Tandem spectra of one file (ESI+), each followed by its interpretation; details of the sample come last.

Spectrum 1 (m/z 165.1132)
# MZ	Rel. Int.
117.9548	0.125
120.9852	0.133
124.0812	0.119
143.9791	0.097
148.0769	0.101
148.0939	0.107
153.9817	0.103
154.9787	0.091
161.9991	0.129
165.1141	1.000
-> Ion formula probably C8H13N4+. A better scan would help confirm this. Eluted at 9.9 min.

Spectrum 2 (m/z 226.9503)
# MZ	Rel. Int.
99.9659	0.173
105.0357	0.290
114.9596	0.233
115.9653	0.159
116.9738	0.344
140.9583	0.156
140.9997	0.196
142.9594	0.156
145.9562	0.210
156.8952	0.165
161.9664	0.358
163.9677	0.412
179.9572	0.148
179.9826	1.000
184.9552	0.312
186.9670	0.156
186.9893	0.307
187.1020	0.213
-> Likely inorganic or metal-containing ion. A better scan would help confirm this. Eluted at 9.9 min.

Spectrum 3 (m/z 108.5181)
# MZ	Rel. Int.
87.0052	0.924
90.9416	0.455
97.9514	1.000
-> Likely inorganic or metal-containing ion. A better scan would help confirm this. Eluted at 10.0 min.

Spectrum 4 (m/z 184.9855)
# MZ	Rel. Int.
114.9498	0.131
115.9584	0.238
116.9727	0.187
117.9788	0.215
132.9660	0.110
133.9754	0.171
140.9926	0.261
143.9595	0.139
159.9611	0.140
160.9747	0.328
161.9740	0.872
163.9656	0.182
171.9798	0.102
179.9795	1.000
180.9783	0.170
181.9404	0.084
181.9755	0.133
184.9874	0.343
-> Likely inorganic or metal-containing ion. A better scan would help confirm this. Eluted at 10.0 min.

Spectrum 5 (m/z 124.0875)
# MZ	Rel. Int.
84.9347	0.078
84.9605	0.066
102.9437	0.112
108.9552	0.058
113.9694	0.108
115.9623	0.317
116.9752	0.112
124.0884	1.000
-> Ion formula probably C6H10N3+. A better scan would help confirm this. Eluted at 10.0 min.

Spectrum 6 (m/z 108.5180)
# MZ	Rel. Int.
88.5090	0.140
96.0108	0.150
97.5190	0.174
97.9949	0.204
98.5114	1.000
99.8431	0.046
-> Likely inorganic or metal-containing ion. A better scan would help confirm this. Eluted at 10.0 min.

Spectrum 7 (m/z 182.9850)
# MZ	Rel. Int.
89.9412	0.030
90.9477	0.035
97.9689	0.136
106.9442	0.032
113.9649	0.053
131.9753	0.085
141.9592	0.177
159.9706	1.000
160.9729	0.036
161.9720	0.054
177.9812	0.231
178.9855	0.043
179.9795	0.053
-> Likely inorganic or metal-containing ion. Eluted at 10.0 min.

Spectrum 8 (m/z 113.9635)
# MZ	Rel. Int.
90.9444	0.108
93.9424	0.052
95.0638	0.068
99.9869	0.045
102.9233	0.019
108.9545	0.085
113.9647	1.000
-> Probably not a sample metabolite as such: iron adduct ion, FeC2H4NO+. A better scan would help confirm this. Eluted at 10.0 min.

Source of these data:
Source: Homo sapiens
Instrument: maXis
Preparation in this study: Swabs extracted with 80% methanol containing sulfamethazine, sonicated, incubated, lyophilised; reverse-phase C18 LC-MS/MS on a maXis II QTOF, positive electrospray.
Extract: 80% methanol
Material: skin swab
Method: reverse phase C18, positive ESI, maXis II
Treatment: decomposition of donor body outdoors
Clinical group: deceased
Dataset: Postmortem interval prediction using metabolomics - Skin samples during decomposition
